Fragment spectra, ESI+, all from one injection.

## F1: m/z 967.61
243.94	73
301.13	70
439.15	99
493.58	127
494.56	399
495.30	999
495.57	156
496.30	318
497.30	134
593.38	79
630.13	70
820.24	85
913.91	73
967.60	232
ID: C58H90NaO6P2+; most likely C29H45O3P as [2M+Na]+. No structure assigned. Likely class: Benzene and substituted derivatives. This ion alone may not settle the call. (p = 0.78). RT 610 s.

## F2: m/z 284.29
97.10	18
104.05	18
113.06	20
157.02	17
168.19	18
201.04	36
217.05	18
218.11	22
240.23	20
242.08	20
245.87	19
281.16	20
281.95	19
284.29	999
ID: Best ion formula, uncertain: C18H38NO+. RT 614 s.

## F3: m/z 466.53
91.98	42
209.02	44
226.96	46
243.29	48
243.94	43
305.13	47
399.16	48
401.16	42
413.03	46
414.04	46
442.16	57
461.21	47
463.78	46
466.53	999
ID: Best ion formula, uncertain: C32H68N+. A better scan would help confirm this. RT 615 s.

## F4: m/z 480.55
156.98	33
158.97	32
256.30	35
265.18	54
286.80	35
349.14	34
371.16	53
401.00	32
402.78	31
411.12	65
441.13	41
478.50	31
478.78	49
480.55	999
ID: Best ion formula, uncertain: C33H70N+. A better scan would help confirm this. RT 625 s.

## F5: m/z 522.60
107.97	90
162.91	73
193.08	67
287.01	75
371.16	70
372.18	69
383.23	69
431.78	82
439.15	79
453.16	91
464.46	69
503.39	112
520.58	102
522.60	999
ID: Best ion formula, uncertain: C36H76N+. A better scan would help confirm this. RT 633 s.

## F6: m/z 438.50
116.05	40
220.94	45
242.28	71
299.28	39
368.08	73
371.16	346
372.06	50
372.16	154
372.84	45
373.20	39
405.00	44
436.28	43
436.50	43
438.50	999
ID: Best ion formula, uncertain: C30H64N+. A better scan would help confirm this. RT 640 s.

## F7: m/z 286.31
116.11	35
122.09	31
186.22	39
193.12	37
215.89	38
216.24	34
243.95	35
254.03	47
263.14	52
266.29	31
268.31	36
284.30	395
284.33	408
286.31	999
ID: Best ion formula, uncertain: C18H40NO+. A better scan would help confirm this. RT 641 s.

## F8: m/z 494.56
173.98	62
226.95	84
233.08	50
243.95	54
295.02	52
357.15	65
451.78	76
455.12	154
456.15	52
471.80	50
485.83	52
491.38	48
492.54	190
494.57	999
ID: Best ion formula, uncertain: C34H72N+. A better scan would help confirm this. RT 651 s.

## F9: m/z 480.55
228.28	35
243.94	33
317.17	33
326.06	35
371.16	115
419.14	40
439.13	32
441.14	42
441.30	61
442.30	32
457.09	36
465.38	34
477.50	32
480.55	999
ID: Best ion formula, uncertain: C33H70N+. A better scan would help confirm this. RT 657 s.

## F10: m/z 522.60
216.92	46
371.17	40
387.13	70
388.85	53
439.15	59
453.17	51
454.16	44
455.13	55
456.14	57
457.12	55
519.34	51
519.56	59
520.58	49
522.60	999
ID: Best ion formula, uncertain: C36H76N+. A better scan would help confirm this. RT 666 s.

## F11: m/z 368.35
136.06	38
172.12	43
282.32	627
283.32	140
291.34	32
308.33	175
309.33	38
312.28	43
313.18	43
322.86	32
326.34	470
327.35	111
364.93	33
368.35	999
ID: C23H46NO2+; most likely C23H45NO2 as [M+H]+. No structure assigned. (p = 0.70). RT 677 s.

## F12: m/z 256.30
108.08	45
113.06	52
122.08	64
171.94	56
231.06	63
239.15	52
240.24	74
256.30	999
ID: Best ion formula, uncertain: C17H38N+. RT 682 s.

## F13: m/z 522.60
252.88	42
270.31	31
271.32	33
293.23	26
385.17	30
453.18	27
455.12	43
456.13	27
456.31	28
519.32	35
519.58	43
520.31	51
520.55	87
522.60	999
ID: Best ion formula, uncertain: C36H76N+. RT 696 s.

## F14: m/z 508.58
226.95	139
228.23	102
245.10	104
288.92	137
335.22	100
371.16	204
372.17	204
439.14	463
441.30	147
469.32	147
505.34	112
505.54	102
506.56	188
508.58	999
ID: Best ion formula, uncertain: C35H74N+. A better scan would help confirm this. RT 697 s.

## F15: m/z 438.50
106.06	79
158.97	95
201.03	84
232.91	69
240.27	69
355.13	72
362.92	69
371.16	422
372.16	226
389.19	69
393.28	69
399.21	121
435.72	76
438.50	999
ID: Best ion formula, uncertain: C30H64N+. A better scan would help confirm this. RT 702 s.

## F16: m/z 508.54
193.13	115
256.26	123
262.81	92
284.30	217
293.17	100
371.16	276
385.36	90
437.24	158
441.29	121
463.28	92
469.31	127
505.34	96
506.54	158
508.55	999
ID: Best ion formula, uncertain: C34H70NO+. A better scan would help confirm this. RT 708 s.

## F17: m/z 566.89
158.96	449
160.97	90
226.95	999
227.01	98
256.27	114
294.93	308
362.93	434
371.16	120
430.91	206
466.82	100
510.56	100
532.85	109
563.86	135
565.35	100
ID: Reads as inorganic or metal-containing ion. A better scan would help confirm this. (p = 0.65). RT 719 s.

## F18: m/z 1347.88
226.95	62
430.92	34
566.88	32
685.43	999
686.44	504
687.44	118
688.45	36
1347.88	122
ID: Best ion formula, uncertain: C84H126NaO8P2+. This ion alone may not settle the call. RT 722 s.

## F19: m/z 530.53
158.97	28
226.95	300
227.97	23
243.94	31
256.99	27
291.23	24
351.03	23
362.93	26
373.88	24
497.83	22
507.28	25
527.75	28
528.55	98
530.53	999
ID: Best ion formula, uncertain: C34H69NNaO+. This ion alone may not settle the call. RT 726 s.

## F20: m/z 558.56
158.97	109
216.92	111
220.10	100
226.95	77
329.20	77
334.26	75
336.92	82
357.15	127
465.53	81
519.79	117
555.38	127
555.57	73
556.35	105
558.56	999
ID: Best ion formula, uncertain: C36H73NNaO+. This ion alone may not settle the call. RT 727 s.

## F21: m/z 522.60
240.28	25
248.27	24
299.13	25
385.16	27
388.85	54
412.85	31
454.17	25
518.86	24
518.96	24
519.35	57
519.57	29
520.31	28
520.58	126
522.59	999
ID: Best ion formula, uncertain: C36H76N+. RT 729 s.

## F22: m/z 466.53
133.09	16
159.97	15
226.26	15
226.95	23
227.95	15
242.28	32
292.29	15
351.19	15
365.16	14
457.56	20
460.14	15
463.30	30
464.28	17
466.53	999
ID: Best ion formula, uncertain: C32H68N+. RT 734 s.

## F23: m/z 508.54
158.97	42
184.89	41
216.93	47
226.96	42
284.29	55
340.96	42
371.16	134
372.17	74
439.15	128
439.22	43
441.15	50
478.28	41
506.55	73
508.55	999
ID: Best ion formula, uncertain: C34H70NO+. A better scan would help confirm this. RT 740 s.

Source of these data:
Sample origin: Cyanobacteria
Instrument: maXis
Preparation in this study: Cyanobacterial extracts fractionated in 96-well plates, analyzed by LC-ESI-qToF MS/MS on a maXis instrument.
Run details: method: LC-ESI-qToF MS/MS, maXis
Project: Cyanobacteria
